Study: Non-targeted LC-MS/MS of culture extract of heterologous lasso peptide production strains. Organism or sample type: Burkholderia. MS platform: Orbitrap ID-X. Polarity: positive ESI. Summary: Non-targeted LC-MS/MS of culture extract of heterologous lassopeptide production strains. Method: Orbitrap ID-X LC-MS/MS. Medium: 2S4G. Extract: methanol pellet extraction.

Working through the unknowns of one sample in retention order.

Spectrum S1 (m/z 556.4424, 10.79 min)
{89.0597, 100} = C4H9O2+|{133.0860, 67} = C6H13O3+|{371.2282, 46} = C16H35O9+ loss of C12H27N|{177.1125, 16} = C8H17O4+|{87.0441, 5} = C4H7O2+|{283.1759, 5} = C12H27O7+|{327.2020, 5} = C14H31O8+|{221.1387, 3}|{239.1494, 2}|{556.4423, 2} = precursor
What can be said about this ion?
[M+NH4]+ of C28H58O9; probably Octaethylene glycol monododecyl ether, CCCCCCCCCCCCOCCOCCOCCOCCOCCOCCOCCOCCO or a near isomer. Likely class: Organooxygen compounds.
Ranked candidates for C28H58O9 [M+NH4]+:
  75% Octaethylene glycol monododecyl ether, CCCCCCCCCCCCOCCOCCOCCOCCOCCOCCOCCOCCO
  25% other

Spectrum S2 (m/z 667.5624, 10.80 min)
{115.0862, 100} = C5H11N2O+|{667.5626, 32} = precursor|{351.3009, 32} = C21H39N2O2+|{369.3117, 19} = C21H41N2O3+|{352.2851, 13} = C21H38NO3+|{116.0702, 12} = C5H10NO2+|{333.2905, 8} = C21H37N2O+|{159.0762, 4}|{133.0968, 3}|{141.0654, 2}
What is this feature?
Ion C39H75N2O6+, likely [M+H]+ of C39H74N2O6; structure open.
Ranked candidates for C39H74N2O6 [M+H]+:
  11% CCCCCCC=CCCCCCCCC(O)CC(=O)OC(CCCCCCCCCCCCC)CC(=O)NC(CCCN)C(=O)O (in silico)
  89% other

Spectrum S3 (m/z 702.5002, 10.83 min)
{89.0596, 100} = C4H9O2+|{133.0858, 64} = C6H13O3+|{103.0388, 21} = C4H7O3+|{503.3051, 18} = C22H47O12+ loss of C12H25NO|{177.1121, 15} = C8H17O4+|{87.0439, 14} = C4H7O2+|{85.1011, 6} = C6H13+|{117.0909, 6} = C6H13O2+|{221.1385, 4}|{131.0703, 4}|{175.0965, 2}|{685.5034, 2}|{283.1760, 2}
Identity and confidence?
Ion C34H72NO13+, likely [M+NH4]+ of C34H68O13; structure open.
Ranked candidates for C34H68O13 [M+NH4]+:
  9% CCCCCCCCCCOCCOCCOCCOCCOCCOCCOCCOCCOCCOCCOCCC(=O)OC
  7% CCCCCCCCCCOCCOCCOCCOCCOCCOCCOCCOCCOCCOCCOCCOC(C)=O
  6% CCCCCCCCCCCC(=O)OCCOCCOCCOCCOCCOCCOCCOCCOCCOCCOCCO
  78% other

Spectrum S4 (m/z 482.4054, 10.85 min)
{89.0593, 100}|{133.0857, 53}|{103.0386, 41} = C4H7O3+|{283.1765, 35}|{71.0851, 24} = C5H11+|{85.1008, 15} = C6H13+|{177.1123, 13}|{103.0749, 10} = C5H11O2+|{87.0437, 10} = C4H7O2+|{465.3814, 8}|{195.1229, 4} = C8H19O5+|{147.1014, 4} = C7H15O3+|{69.0695, 4}|{239.1496, 4}|{131.0701, 4}|{297.1559, 3}|{117.0907, 3}|{73.0644, 3}|{97.1008, 3}|{251.1498, 3}|{147.0650, 3}|{83.0851, 2}|{111.1165, 2}
Annotation?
[M+NH4]+ of C25H52O7; a weak lead is CCCCCCCCCCCCCOCCOCCOCCOCCOCCOCCO or something close to it. Likely class: Organooxygen compounds.
Ranked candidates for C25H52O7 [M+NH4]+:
  52% CCCCCCCCCCCCCOCCOCCOCCOCCOCCOCCO
  48% other

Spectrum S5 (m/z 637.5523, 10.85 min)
{115.0863, 100} = C5H11N2O+|{323.2697, 27} = C19H35N2O2+|{637.5523, 18} = precursor|{341.2801, 18} = C19H37N2O3+|{351.3009, 10} = C21H39N2O2+|{116.0703, 10} = C5H10NO2+|{324.2536, 8} = C19H34NO3+|{305.2593, 7} = C19H33N2O+|{369.3117, 7} = C21H41N2O3+|{359.2910, 3}|{352.2852, 3}|{133.0969, 3}|{209.1901, 3}|{141.0656, 3}|{159.0763, 2}|{333.2906, 2}|{411.3594, 2}
Best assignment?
Ion C38H73N2O5+, likely [M+H]+ of C38H72N2O5; structure open. Likely class: Carboxylic acids and derivatives.
Ranked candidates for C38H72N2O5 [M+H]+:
  10% CCCCCCCCCC=CCCCCCCCC(=O)OC(CCCCCC)CCCCCCC(=O)NC(CCCN)C(=O)O
  8% CCCCCCCC=CCCCCCCCC(=O)OC(CCCCCCCC)CCCCCCC(=O)NC(CCCN)C(=O)O
  5% CCCCCCCCCCCC(CC(=O)NC(CCCN)C(=O)O)OC(=O)CCCCCCCCCC1CC1CCCCCC (in silico)
  77% other

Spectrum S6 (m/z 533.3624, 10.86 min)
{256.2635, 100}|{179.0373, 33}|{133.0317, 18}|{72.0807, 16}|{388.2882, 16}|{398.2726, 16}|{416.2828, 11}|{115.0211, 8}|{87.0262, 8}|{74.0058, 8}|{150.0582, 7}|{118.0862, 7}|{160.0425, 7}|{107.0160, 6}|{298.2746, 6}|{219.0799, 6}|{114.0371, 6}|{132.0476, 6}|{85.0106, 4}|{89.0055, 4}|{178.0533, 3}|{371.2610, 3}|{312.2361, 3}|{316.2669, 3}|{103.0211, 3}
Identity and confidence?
Candidate ion formulas, none certain: C27H53N2O6S+ 0.77. Under C27H53N2O6S+: peaks explained: 416.2828 C22H42NO4S+, 398.2726 C22H40NO3S+, 388.2882 C21H42NO3S+, 298.2746 C18H36NO2+, 256.2635 C16H34NO+, 179.0373 C6H11O4S+, 160.0425 C6H10NO2S+, 150.0582 C5H12NO2S+, 133.0317 C5H9O2S+, 132.0476 C5H10NOS+, 118.0862 C5H12NO2+, 115.0211 C5H7OS+, 114.0371 C5H8NS+, 107.0160 C3H7O2S+, 87.0262 C4H7S+, 85.0106 C4H5S+, 74.0058 C2H4NS+, 72.0807 C4H10N+. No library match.

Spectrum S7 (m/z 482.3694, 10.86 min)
{89.0592, 100} = C4H9O2+|{133.0856, 53} = C6H13O3+|{103.0385, 38} = C4H7O3+|{283.1764, 35}|{71.0851, 24} = C5H11+|{85.1007, 15} = C6H13+|{177.1122, 14} = C8H17O4+|{103.0749, 10} = C5H11O2+|{87.0436, 9} = C4H7O2+|{465.3813, 9}|{195.1228, 5} = C8H19O5+|{147.1013, 5} = C7H15O3+|{69.0695, 4} = C5H9+|{239.1496, 4}|{131.0700, 3}|{297.1560, 3}|{117.0906, 3}|{73.0644, 3}|{111.1164, 3}|{97.1008, 3}|{83.0851, 2}|{251.1497, 2}|{147.0650, 2}|{257.2484, 2}
Annotation?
Ion C24H52NO8+, likely [M+NH4]+ of C24H48O8; structure open.
Ranked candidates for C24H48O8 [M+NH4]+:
  24% 3,6,9,12,15,18-Hexaoxatriacontanoic acid, CCCCCCCCCCCCOCCOCCOCCOCCOCCOCC(=O)O
  76% other

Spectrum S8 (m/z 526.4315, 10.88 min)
{89.0596, 100}|{133.0858, 66}|{327.2017, 38} = C14H31O8+ loss of C13H29N|{71.0854, 15} = C5H11+|{177.1122, 14}|{85.1011, 10} = C6H13+|{509.4042, 8} = C27H57O8+ loss of NH3|{103.0388, 6} = C4H7O3+|{87.0439, 5} = C4H7O2+|{283.1757, 5} = C12H27O7+|{239.1491, 5} = C10H23O6+|{221.1386, 3}|{117.0909, 3}|{73.0647, 2}
Identity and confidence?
[M+NH4]+ of C27H56O8; a weak lead is CCCCCCCCCCCCCOCCOCCOCCOCCOCCOCCOCCO or something close to it. Likely class: Organooxygen compounds.
Ranked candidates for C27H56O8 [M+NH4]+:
  54% CCCCCCCCCCCCCOCCOCCOCCOCCOCCOCCOCCO
  4% CC(C)CCCCCCCCCCOCCOCCOCCOCCOCCOCCOCCO
  42% other

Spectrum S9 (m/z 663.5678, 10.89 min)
{115.0866, 100} = C5H11N2O+|{349.2865, 30}|{367.2974, 23}|{663.5707, 20} = precursor|{350.2707, 10}|{116.0706, 10} = C5H10NO2+|{331.2759, 7}|{385.3084, 4}|{133.0977, 3}|{81.0698, 3}|{411.3606, 3}|{95.0855, 3}|{141.0661, 3}|{495.2685, 3}|{109.1012, 2}|{235.2067, 2}|{159.0767, 2}|{97.0760, 2}
Best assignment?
[M+H]+ of C40H74N2O5; a weak lead is CCCCCCC=CC(CCCCCCC(=O)NC(CCCN)C(=O)O)OC(=O)CCCCCCCC=CCCCCCCCCC or something close to it.
Ranked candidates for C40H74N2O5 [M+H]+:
  41% CCCCCCC=CC(CCCCCCC(=O)NC(CCCN)C(=O)O)OC(=O)CCCCCCCC=CCCCCCCCCC
  3% CCCC=CCC=CCCCCCCCC(=O)OC(CCCCCCCCCC)CCCCCCCC(=O)NC(CCCN)C(=O)O
  3% CCCCCCC=CCC=CCCCCCCCCCC(=O)OC(CCCCCC)CCCCCCC(=O)NC(CCCN)C(=O)O
  53% other

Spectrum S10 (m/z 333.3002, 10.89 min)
{89.0596, 100}|{71.0854, 73} = C5H11+|{85.1011, 33} = C6H13+|{151.0966, 22} = C6H15O4+ loss of C13H26|{133.0860, 16}|{91.0542, 9} = C7H7+|{69.0697, 4} = C5H9+|{107.0702, 3}|{92.0574, 3}
Best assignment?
[M+H]+ of C19H40O4; a weak lead is 2-[2-(2-tridecoxyethoxy)ethoxy]ethanol, CCCCCCCCCCCCCOCCOCCOCCO or something close to it. Likely class: Organooxygen compounds.
Ranked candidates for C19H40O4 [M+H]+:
  62% 2-[2-(2-tridecoxyethoxy)ethoxy]ethanol, CCCCCCCCCCCCCOCCOCCOCCO
  4% 2-[2-[2-(11-methyldodecoxy)ethoxy]ethoxy]ethanol, CC(C)CCCCCCCCCCOCCOCCOCCO
  34% other

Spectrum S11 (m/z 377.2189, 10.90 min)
{89.0597, 100} = C4H9O2+|{71.0855, 47} = C5H11+|{133.0859, 37} = C6H13O3+|{195.1227, 27} = C8H19O5+ loss of C10H14O3|{85.1012, 23} = C6H13+|{81.0698, 22} = C6H9+|{95.0855, 20} = C7H11+|{69.0699, 19} = C5H9+|{87.0263, 17}|{67.0542, 16} = C5H7+|{109.1012, 13} = C8H13+|{345.1914, 12} = C17H29O7+ loss of CH4O|{83.0855, 12} = C6H11+|{97.1012, 10} = C7H13+|{101.0419, 7}|{93.0699, 6} = C7H9+|{121.1011, 6} = C9H13+|{135.1168, 6} = C10H15+|{177.1122, 6} = C8H17O4+|{151.0964, 6} = C6H15O4+|{107.0855, 5} = C8H11+|{149.1326, 5} = C11H17+|{79.0542, 5} = C6H7+|{327.1809, 4} = C17H27O6+ loss of CH6O2|{123.1169, 4} = C9H15+|{104.9827, 4}|{111.1168, 4}|{293.1935, 3}
What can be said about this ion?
Ion formula probably C18H33O8+. A better scan would help confirm this.

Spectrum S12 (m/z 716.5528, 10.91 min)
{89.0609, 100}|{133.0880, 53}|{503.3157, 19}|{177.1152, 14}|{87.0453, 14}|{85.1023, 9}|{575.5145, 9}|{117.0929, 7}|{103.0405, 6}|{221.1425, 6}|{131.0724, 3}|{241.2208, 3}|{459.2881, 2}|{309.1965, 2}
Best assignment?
Ion formula probably C36H78NO12+. A better scan would help confirm this.

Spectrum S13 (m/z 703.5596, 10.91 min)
{137.0705, 100} = C7H9N2O+|{589.4921, 25}|{391.3012, 23}|{89.0609, 22}|{133.0879, 13}|{373.2899, 10} = C28H37+|{374.2741, 7}|{504.3190, 4}|{134.0913, 3}|{90.0643, 3}|{87.0452, 3}|{177.1150, 3}|{686.5447, 3}|{685.5627, 2}|{503.3145, 2}
Annotation?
[M+Na]+ of C40H76N2O6; a weak lead is CCCCCCCCCCCCCC(CC(=O)NC(CCCN)C(=O)O)OC(=O)CC(O)CCCCCCCC1CC1CCCCCC or something close to it. Likely class: Carboxylic acids and derivatives. This ion alone may not settle the call.

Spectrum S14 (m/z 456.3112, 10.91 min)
{396.2924, 100}|{98.0600, 90} = C5H8NO+|{89.0597, 59}|{119.0856, 48} = C9H11+|{107.0856, 43} = C8H11+|{133.0860, 32}|{81.0700, 28} = C6H9+|{145.1013, 21} = C11H13+|{93.0698, 19} = C7H9+|{154.0866, 18} = C8H12NO2+|{456.3133, 17} = precursor|{121.1011, 17} = C9H13+|{99.0440, 13} = C5H7O2+|{131.0861, 13} = C10H11+|{159.1169, 12} = C12H15+|{95.0857, 12} = C7H11+|{150.0919, 12} = C9H12NO+|{133.1013, 11} = C10H13+|{116.0706, 10} = C5H10NO2+|{105.0698, 10} = C8H9+|{171.1172, 10} = C13H15+|{70.0649, 9} = C4H8N+|{69.0697, 8} = C5H9+|{173.1331, 7} = C13H17+|{71.0856, 7} = C5H11+|{177.1134, 7}|{87.0440, 7} = C4H7O2+|{185.1319, 7} = C14H17+
Which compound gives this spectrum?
Ion formula probably C28H42NO4+.

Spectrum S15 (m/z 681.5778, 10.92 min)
{115.0862, 100} = C5H11N2O+|{681.5776, 38} = precursor|{351.3008, 36} = C21H39N2O2+|{369.3115, 21} = C21H41N2O3+|{352.2848, 15} = C21H38NO3+|{116.0702, 11} = C5H10NO2+|{333.2903, 10} = C21H37N2O+|{159.0761, 4}|{133.0968, 3}|{141.0655, 2}
Best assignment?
[M+H]+ of C40H76N2O6; a weak lead is CCCCCCCCCCCCCC(CC(=O)NC(CCCN)C(=O)O)OC(=O)CC(O)CCCCCCCC1CC1CCCCCC or something close to it. Likely class: Carboxylic acids and derivatives.
Ranked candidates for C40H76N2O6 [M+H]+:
  30% CCCCCCCCCCCCCC(CC(=O)NC(CCCN)C(=O)O)OC(=O)C(O)CCCCCCCCC1CC1CCCCCC
  30% CCCCCCCCCCCCCC(CC(=O)NC(CCCN)C(=O)O)OC(=O)CC(O)CCCCCCCC1CC1CCCCCC
  40% other

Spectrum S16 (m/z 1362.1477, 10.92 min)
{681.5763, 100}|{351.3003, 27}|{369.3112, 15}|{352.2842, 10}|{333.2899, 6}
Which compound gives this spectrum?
Ion formula probably C80H153N4O12+. This ion alone may not settle the call. Much of the strong signal is not assigned to this ion.

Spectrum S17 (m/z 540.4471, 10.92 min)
{89.0596, 100}|{133.0859, 66}|{327.2015, 50} = C14H31O8+|{103.0389, 19} = C4H7O3+|{177.1123, 12}|{87.0440, 8} = C4H7O2+|{71.0855, 5} = C5H11+|{283.1757, 4} = C12H27O7+|{239.1491, 4} = C10H23O6+|{103.0753, 3}|{85.1011, 3}|{241.2162, 3}|{221.1386, 3}|{131.0703, 3}|{341.1808, 2}
Best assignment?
[M+NH4]+ of C28H58O8; a weak lead is CCCCCCCCCCCCCCOCCOCCOCCOCCOCCOCCOCCO or something close to it. Likely class: Organooxygen compounds.
Ranked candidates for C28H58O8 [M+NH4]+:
  60% CCCCCCCCCCCCCCOCCOCCOCCOCCOCCOCCOCCO
  40% other

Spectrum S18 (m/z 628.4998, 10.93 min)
{89.0593, 100} = C4H9O2+|{133.0855, 63} = C6H13O3+|{115.0862, 49}|{415.2542, 34} = C18H39O10+|{116.0895, 17}|{177.1118, 15} = C8H17O4+|{103.0385, 13} = C4H7O3+|{353.3057, 11}|{352.3034, 10}|{87.0437, 9} = C4H7O2+|{371.3177, 7}|{117.0907, 6}|{370.3137, 6}|{354.3036, 5}|{371.2283, 4} = C16H35O9+|{372.3217, 4}|{116.0704, 4}|{221.1386, 4}|{131.0700, 3}|{351.3007, 3}|{85.1007, 3}|{335.2965, 3}|{327.2012, 3}|{241.2164, 2}|{283.1760, 2}
What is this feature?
[M+NH4]+ of C32H66O10; a weak lead is CCCCCCCCCCCCCCOCCOCCOCCOCCOCCOCCOCCOCCOCCO or something close to it. Likely class: Organooxygen compounds.
Ranked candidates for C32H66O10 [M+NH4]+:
  59% CCCCCCCCCCCCCCOCCOCCOCCOCCOCCOCCOCCOCCOCCO
  41% other

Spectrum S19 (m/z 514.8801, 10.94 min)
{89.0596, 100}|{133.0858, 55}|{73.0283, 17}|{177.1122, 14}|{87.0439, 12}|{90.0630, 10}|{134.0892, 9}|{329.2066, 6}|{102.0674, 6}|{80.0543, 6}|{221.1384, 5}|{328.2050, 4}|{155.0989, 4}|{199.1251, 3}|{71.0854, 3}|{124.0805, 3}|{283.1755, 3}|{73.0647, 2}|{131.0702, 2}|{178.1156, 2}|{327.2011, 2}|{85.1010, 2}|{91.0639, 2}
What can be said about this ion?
By mass alone: 133.0858 C6H13O3+, 89.0596 C4H9O2+, 87.0439 C4H7O2+, 73.0283 C3H5O2+. Possible markers: 133.0858 (polyethylene glycol unit), 89.0596 (polyethylene glycol unit). No formula scored well. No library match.
